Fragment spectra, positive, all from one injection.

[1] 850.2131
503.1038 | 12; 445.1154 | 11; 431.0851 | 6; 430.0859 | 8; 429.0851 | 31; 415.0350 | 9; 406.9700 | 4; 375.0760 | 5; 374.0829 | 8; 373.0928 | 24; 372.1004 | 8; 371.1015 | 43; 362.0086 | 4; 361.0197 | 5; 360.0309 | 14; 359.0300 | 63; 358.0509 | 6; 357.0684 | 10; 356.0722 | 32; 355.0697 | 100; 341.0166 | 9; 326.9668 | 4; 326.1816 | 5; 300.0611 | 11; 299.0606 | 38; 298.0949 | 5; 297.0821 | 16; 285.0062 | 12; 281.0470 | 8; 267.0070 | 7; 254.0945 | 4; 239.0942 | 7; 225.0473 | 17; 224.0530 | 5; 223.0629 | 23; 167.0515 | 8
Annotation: Likely siloxane background ion. (p = 0.95). RT = 13.4 min

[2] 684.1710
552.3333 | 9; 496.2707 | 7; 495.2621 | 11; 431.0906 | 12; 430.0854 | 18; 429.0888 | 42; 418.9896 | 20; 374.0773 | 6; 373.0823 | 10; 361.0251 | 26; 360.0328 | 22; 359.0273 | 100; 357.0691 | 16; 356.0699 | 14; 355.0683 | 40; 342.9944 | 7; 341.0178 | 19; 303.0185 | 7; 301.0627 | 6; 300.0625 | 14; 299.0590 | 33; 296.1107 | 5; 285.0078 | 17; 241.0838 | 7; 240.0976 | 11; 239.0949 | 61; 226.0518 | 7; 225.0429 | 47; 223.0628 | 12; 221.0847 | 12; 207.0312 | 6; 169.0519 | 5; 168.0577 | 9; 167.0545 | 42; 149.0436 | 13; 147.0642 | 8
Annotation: Likely siloxane background ion. (p = 0.95). RT = 13.6 min

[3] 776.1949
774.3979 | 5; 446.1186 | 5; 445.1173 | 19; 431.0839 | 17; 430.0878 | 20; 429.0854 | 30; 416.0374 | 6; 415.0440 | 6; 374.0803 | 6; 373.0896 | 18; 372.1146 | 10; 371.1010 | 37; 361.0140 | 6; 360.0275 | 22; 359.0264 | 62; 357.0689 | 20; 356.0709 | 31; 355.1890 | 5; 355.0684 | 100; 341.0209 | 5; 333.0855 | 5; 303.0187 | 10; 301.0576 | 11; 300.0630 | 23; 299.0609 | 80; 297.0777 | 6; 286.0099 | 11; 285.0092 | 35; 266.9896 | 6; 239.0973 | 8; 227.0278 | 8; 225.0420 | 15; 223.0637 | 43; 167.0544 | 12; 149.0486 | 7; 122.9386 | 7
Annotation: Likely siloxane background ion. (p = 0.95). RT = 12.7 min

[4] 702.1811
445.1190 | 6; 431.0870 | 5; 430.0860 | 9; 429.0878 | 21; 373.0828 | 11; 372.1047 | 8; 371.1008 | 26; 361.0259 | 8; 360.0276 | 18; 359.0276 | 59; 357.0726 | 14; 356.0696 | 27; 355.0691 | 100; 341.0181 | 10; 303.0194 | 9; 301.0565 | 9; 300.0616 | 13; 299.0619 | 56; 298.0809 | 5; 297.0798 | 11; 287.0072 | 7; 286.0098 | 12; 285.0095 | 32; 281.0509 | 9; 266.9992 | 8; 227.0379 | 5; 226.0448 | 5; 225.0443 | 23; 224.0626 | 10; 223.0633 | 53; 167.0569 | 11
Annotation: Likely siloxane background ion. (p = 0.95). RT = 12.9 min

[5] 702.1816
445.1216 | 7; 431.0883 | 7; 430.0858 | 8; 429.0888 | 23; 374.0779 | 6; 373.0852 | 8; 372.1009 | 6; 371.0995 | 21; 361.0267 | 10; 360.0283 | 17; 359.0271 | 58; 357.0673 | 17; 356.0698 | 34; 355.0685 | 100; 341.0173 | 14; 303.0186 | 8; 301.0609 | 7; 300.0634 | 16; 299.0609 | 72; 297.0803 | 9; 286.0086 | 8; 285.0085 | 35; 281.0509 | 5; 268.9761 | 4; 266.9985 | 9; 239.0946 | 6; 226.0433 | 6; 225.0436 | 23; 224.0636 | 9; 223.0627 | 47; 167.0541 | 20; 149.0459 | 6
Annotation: Likely siloxane background ion. (p = 0.95). RT = 12.9 min

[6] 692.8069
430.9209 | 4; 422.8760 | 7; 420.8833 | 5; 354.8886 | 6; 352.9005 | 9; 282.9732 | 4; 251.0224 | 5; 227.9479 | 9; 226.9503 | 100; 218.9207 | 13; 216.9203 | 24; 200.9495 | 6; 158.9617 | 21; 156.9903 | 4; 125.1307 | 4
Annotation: Likely inorganic or metal-containing ion. This scan alone may not settle the call. (p = 0.71). RT = 20.3 min

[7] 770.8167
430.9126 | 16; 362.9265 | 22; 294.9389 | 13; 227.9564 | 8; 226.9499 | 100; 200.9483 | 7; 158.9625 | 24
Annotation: Probably not a sample metabolite as such: salt cluster ion, C9H11O22PNa10K+. (p = 0.65). RT = 20.3 min

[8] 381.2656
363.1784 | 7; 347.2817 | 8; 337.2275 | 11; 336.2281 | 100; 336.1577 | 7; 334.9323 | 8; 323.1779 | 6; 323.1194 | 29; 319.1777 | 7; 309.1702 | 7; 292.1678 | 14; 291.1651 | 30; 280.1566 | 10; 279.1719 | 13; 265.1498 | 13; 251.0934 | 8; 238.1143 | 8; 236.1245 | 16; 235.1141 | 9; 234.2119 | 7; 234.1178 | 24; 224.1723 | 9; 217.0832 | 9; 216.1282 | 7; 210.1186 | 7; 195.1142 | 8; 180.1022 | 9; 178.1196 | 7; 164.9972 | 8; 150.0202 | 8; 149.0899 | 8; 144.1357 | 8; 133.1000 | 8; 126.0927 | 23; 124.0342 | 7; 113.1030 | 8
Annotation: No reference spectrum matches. Candidate ion formulas, none certain: C23H33N4O+ 0.09. RT = 11.8 min

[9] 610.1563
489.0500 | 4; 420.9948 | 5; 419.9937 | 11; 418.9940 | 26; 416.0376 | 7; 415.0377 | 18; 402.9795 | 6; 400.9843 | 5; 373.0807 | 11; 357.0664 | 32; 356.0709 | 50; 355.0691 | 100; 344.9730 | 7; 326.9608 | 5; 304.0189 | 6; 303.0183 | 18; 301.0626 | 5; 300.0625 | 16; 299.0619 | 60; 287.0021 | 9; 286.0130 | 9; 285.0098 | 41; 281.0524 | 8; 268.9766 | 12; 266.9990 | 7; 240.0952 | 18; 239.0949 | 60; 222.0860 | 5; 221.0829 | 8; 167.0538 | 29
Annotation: Likely siloxane background ion. (p = 0.95). RT = 12.1 min

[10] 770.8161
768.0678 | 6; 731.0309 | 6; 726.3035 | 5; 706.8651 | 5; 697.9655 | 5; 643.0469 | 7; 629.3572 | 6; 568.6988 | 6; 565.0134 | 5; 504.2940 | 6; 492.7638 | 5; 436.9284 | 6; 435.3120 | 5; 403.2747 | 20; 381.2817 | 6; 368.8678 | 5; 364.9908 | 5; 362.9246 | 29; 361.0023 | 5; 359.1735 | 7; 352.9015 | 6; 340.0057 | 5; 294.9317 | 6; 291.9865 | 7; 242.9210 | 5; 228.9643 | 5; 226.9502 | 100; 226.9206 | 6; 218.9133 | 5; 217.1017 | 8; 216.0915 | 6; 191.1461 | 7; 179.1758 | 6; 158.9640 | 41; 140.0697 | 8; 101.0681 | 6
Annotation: Probably not a sample metabolite as such: salt cluster ion, C8H13O23S2Na10+. This scan alone may not settle the call. (p = 0.76). RT = 14.3 min

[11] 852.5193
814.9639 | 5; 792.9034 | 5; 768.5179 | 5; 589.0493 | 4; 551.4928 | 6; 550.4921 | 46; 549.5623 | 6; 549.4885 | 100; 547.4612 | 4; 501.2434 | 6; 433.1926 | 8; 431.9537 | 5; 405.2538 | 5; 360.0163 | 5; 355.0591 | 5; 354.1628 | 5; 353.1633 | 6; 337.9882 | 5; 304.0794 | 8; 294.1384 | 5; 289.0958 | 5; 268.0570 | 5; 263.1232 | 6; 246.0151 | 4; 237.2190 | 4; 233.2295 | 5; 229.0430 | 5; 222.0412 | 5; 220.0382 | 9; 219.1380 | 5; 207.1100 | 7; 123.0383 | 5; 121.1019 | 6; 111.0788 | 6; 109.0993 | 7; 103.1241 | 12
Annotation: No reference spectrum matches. Formula: undetermined. Fragments with one fitting formula: 121.1019 C9H13+, 103.1241 C5H15N2+. RT = 18.9 min

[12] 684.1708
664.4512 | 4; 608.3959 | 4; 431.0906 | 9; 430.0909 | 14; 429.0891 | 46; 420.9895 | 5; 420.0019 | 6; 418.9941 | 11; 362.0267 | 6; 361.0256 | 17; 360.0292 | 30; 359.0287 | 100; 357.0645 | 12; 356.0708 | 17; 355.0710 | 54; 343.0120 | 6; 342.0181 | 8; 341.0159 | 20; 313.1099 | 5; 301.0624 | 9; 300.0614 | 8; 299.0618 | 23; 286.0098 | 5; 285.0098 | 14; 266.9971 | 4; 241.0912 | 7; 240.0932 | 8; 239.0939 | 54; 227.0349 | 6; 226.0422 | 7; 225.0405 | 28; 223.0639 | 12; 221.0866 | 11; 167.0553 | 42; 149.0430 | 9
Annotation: Likely siloxane background ion. (p = 0.95). RT = 13.6 min

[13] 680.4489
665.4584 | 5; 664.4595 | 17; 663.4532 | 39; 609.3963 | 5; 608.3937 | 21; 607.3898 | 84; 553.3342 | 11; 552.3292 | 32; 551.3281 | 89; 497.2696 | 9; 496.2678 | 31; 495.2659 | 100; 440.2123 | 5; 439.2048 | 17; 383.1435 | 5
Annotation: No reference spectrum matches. Candidate ion formulas, none certain: C34H67NO10P+ 0.21. RT = 13.2 min

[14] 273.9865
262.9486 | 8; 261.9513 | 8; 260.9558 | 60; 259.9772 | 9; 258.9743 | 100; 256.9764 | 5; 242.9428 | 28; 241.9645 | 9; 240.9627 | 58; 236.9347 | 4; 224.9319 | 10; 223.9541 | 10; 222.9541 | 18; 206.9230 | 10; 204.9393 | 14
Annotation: Likely inorganic or metal-containing ion. (p = 0.80). RT = 7.8 min

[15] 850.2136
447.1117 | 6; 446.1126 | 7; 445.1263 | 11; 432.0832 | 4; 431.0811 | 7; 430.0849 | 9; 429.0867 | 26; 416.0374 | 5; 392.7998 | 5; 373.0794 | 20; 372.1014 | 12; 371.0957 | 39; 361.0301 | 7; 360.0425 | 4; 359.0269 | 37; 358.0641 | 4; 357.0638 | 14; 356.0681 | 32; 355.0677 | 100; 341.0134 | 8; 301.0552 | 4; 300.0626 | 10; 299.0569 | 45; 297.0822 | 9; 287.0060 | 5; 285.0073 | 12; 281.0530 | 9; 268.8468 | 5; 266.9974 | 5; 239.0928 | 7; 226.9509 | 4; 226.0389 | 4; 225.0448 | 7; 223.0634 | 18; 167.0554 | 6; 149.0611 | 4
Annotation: Likely siloxane background ion. (p = 0.95). RT = 14.1 min

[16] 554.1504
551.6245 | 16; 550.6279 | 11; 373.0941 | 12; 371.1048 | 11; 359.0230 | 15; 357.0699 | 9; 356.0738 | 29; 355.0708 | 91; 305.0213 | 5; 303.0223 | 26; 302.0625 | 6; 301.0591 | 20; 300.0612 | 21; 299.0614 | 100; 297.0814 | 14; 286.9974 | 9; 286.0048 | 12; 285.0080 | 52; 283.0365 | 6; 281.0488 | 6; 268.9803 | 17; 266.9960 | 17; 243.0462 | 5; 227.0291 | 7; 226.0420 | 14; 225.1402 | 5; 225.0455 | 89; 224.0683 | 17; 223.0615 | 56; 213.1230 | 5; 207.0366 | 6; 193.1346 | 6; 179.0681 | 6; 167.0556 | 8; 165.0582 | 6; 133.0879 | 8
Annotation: Likely siloxane background ion. (p = 0.95). RT = 12.1 min

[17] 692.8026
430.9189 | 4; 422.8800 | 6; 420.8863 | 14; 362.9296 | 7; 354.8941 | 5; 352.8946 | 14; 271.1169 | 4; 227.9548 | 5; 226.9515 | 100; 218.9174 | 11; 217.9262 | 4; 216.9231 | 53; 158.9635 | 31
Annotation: Likely inorganic or metal-containing ion. (p = 0.80). RT = 20.3 min

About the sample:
Species named by the depositors: Colostethus panamansis
Instrument: maXis
Sample: medium: R2A broth; extract: ethyl acetate; setting: ventral skin
Title: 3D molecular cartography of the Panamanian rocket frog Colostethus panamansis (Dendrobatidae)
